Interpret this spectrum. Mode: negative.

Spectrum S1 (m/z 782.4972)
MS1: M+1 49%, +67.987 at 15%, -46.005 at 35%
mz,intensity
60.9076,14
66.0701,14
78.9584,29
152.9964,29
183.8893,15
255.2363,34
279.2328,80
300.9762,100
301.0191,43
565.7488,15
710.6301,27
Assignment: Best ion formula, uncertain: C42H73NO10P-. Retention time: 8.9 min. CE 40.

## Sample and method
Species: Triticum aestivum
Acquired on: Thermo Q Exactive HF-X Orbitrap
Preparation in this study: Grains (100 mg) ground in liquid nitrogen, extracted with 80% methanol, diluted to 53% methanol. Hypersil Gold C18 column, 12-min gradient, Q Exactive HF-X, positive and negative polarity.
Material: grain
Strain: Zhengmai 7698
Method: negative polarity, C18
Extract: 80% methanol
This injection: sample source: wheat grains
Dataset: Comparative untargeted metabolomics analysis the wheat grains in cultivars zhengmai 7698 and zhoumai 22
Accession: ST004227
